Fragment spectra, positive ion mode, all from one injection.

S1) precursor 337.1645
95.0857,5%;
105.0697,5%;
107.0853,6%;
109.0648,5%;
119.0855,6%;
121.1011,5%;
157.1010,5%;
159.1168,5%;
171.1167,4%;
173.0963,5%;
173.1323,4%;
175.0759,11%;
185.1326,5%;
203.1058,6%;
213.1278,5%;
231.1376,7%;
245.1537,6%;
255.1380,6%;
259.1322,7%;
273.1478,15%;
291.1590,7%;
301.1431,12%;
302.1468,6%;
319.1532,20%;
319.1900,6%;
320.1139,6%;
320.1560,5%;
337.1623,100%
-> Losses from the precursor: H2O to 319.1532, 2 H2O to 301.1431, CH2O2 to 291.1590, CH2O2 + H2O to 273.1478. Small ions: 173.1323 C13H17+, 171.1167 C13H15+, 159.1168 C12H15+, 157.1010 C12H13+, 121.1011 C9H13+, 119.0855 C9H11+, 109.0648 C7H9O+, 107.0853 C8H11+, 105.0697 C8H9+, 95.0857 C7H11+. Eluted at 389 s.

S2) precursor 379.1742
93.0700,7% "C7H9+";
95.0857,6% "C7H11+";
105.0699,8% "C8H9+";
107.0857,5% "C8H11+";
123.0808,7% "C8H11O+";
157.1006,6% "C12H13+";
173.0971,5% "C12H13O+";
199.1115,6% "C14H15O+ (C6H12O6 lost)";
201.0901,5%;
209.1331,5% "C16H17+ (C4H10O7 lost)";
223.1486,6% "C17H19+ (C3H8O7 lost)";
241.1220,5% "C16H17O2+ (C4H10O5 lost)";
251.1430,6% "C18H19O+ (C2H8O6 lost)";
255.1382,8% "C17H19O2+ (C3H8O5 lost)";
269.1540,11% "C18H21O2+ (C2H6O5 lost)";
283.1322,7% "C18H19O3+ (C2H8O4 lost)";
287.1642,8% "C18H23O3+ (C2H4O4 lost)";
297.1491,13% "C19H21O3+ (CH6O4 lost)";
301.1430,7% "C18H21O4+ (C2H6O3 lost)";
315.1598,17% "C19H23O4+ (CH2O2 + H2O lost)";
316.1609,5%;
317.1735,5%;
325.1790,5%;
333.1685,11%;
343.1542,12% "C20H23O5+ (2 H2O lost)";
361.1625,22%;
362.1673,12%;
379.1733,100% "C20H27O7+ precursor"
-> Likely formula C20H26O7 ([M+H]+, ion C20H27O7+). This scan alone may not settle the call. Eluted at 390 s.
Candidates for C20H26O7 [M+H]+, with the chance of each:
  Chaparrinone, CC1=CC(=O)C(O)C2(C)C1CC1OC(=O)CC3C(C)C(O)C4(O)OCC13C42 (11%)
  none of these (89%)

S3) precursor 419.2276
83.0493,4% "C5H7O+";
101.0598,30% "C5H9O2+";
111.0441,50% "C6H7O2+";
129.0547,70% "C6H9O3+";
147.0653,55% "C6H11O4+";
183.1019,17% "C10H15O3+";
201.1122,100% "C10H17O4+";
234.1127,5%;
329.1593,4% "C16H25O7+ (C4H10O2 lost)"
-> Tentatively (AA-BD)2 linear, O=C(O)CCCCC(=O)OCCCCOC(=O)CCCCC(=O)OCCCCO (C20H34O9, [M+H]+). Eluted at 449 s.
Candidates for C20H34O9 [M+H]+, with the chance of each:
  (AA-BD)2 linear, O=C(O)CCCCC(=O)OCCCCOC(=O)CCCCC(=O)OCCCCO (61%)
  none of these (39%)

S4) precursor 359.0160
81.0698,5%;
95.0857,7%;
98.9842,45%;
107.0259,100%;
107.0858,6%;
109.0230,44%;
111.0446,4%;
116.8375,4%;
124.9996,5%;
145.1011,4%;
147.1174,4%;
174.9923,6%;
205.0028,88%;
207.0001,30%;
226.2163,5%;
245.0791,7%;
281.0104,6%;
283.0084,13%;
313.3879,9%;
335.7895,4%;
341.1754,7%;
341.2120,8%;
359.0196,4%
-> Small ions: 107.0858 C8H11+, 95.0857 C7H11+. Eluted at 544 s.

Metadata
Source given for the study: environmental samples
Acquired on: Q Exactive
Study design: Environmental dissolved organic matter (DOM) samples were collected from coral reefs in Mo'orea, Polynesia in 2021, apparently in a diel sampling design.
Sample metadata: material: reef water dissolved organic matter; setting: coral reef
Data set: Moorea2021 Diel PearlJam Recharge
MassIVE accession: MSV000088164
